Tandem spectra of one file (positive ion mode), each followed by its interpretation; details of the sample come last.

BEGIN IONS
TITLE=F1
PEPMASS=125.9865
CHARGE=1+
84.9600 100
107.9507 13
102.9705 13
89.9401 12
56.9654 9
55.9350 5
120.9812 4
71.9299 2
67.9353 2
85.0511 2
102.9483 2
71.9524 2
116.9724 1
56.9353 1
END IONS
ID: Likely inorganic or metal-containing ion. Retention time: 0.1 min.

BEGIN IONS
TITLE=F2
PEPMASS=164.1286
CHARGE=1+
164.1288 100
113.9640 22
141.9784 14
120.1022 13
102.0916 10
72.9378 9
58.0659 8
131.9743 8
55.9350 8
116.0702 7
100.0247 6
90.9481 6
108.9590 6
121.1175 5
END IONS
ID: Tentative composition C7H18NO3+. This ion alone may not settle the call. Retention time: 0.3 min.

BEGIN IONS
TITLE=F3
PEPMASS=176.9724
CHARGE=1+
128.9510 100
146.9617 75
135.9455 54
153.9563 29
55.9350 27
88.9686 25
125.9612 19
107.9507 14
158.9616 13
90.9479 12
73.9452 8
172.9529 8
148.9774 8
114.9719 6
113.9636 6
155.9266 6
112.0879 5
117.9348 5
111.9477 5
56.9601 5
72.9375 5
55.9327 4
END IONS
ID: Likely inorganic or metal-containing ion. Retention time: 0.1 min.

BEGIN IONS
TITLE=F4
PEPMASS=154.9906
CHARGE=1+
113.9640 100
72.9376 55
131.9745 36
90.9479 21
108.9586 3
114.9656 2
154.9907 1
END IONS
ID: Likely inorganic or metal-containing ion. Retention time: 0.1 min.

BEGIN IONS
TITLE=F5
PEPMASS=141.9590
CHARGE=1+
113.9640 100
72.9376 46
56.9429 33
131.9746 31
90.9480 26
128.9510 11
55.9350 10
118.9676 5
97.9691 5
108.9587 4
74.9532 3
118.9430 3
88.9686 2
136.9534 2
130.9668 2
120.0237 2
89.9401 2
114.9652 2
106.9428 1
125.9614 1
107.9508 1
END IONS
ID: Likely inorganic or metal-containing ion. Retention time: 0.3 min.

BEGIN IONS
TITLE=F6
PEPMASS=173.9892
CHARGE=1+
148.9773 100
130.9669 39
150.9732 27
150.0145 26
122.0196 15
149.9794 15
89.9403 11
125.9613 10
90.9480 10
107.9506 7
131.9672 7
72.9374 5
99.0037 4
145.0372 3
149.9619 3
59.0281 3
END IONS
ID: Likely inorganic or metal-containing ion. Retention time: 0.1 min.

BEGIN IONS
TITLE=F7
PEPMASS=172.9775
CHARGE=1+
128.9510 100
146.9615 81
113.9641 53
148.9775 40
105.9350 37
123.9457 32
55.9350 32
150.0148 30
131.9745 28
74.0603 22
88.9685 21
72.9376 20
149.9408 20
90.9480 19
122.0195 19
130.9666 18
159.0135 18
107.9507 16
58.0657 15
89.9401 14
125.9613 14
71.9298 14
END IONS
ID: Likely inorganic or metal-containing ion. Retention time: 0.3 min.

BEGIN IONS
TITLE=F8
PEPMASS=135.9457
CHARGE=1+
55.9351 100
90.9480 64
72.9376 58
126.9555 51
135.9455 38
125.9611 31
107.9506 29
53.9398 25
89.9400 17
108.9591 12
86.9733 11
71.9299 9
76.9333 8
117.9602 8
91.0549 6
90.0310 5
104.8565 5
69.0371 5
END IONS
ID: Likely inorganic or metal-containing ion. Retention time: 0.1 min.

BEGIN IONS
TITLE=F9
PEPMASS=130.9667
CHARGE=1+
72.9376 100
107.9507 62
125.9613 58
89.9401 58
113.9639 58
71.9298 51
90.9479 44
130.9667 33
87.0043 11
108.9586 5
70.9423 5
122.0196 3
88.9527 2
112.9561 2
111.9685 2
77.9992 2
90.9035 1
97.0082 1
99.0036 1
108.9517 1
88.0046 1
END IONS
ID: Likely inorganic or metal-containing ion. Retention time: 0.0 min.

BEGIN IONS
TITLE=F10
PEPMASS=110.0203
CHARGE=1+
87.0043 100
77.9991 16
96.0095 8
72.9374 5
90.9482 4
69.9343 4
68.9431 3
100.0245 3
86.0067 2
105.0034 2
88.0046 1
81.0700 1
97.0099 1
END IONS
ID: Probably not a sample metabolite as such: magnesium adduct ion, MgC2H4N3O+. Retention time: 0.1 min.

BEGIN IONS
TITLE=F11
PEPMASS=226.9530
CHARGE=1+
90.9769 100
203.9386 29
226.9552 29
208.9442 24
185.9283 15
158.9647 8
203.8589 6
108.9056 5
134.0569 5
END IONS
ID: Likely inorganic or metal-containing ion. Retention time: 0.1 min.

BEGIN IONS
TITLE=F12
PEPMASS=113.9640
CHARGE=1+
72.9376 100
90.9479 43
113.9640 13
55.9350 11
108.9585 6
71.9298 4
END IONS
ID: Likely inorganic or metal-containing ion. Retention time: 0.0 min.

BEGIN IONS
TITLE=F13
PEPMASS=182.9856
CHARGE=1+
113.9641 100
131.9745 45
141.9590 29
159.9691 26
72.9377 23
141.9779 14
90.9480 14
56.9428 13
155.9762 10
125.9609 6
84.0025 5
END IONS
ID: Likely inorganic or metal-containing ion. Retention time: 0.1 min.

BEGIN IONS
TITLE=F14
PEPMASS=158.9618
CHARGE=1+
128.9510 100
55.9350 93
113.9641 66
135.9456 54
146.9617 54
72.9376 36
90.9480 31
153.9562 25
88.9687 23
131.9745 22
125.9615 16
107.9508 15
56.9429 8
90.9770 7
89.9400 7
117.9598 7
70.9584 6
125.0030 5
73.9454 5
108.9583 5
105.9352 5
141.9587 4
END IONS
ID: Likely inorganic or metal-containing ion. Retention time: 0.5 min.

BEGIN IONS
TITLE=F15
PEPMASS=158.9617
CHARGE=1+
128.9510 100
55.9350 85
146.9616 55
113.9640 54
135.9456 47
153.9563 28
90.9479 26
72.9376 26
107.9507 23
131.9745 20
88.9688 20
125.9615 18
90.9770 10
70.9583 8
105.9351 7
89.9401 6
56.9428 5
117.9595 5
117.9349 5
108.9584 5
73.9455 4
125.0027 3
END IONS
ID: Likely inorganic or metal-containing ion. Retention time: 0.0 min.

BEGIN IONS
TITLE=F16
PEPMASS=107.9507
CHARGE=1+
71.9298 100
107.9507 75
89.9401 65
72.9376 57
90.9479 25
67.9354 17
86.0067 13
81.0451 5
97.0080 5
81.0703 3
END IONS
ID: Likely inorganic or metal-containing ion. Retention time: 0.1 min.

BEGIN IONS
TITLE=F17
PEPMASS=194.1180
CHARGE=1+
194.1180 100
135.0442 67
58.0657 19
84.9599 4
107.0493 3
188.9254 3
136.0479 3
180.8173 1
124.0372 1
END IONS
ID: Tentatively (4-carboxyphenyl)methyl-trimethylazanium, C[N+](C)(C)Cc1ccc(C(=O)O)cc1 (C11H16NO2, [M]+). Retention time: 0.1 min.
Annotated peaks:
194.1180 = C11H16NO2+ (precursor)
135.0442 = C8H7O2+ loss of C3H9N
107.0493 = C7H7O+ loss of C4H9NO
58.0657 = C3H8N+ loss of C8H8O2
Possible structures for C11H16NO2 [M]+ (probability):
(4-carboxyphenyl)methyl-trimethylazanium, C[N+](C)(C)Cc1ccc(C(=O)O)cc1: 0.57
(3-carboxyphenyl)methyl-trimethylazanium, C[N+](C)(C)Cc1cccc(C(=O)O)c1: 0.06
not listed: 0.37

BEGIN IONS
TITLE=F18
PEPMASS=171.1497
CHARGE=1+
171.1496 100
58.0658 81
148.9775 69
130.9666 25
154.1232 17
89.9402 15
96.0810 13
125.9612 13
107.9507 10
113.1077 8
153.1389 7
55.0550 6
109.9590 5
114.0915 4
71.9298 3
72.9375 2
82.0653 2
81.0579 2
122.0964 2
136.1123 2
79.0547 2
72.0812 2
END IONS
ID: Likely formula C9H18N2O ([M+H]+, ion C9H19N2O+). Retention time: 0.3 min.

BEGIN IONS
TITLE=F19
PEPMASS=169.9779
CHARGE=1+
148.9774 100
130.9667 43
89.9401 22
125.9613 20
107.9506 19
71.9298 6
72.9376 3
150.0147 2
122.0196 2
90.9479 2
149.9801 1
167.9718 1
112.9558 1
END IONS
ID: Likely inorganic or metal-containing ion. Retention time: 0.1 min.

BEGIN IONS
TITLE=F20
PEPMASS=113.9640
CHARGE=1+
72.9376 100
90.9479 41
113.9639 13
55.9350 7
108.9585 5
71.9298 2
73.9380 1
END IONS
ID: Likely inorganic or metal-containing ion. Retention time: 0.5 min.

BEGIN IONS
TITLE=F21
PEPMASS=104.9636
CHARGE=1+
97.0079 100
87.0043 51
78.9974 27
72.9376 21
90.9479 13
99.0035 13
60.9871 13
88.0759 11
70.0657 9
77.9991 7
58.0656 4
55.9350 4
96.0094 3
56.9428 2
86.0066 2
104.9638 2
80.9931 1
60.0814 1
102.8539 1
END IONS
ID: Mass differences fit CH4O to 72.9376. Formula: undetermined. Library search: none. Retention time: 0.3 min.

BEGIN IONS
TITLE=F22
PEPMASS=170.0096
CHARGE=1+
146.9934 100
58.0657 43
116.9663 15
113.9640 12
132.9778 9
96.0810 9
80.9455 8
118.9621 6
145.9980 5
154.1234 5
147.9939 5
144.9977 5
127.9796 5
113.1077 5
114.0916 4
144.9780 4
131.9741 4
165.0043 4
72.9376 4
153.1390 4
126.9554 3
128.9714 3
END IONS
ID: Formula: undetermined. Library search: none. Retention time: 0.4 min.

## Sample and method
MS platform: Q Exactive
Run type: blank
Method: C18 RP, positive, Q Exactive
Dataset: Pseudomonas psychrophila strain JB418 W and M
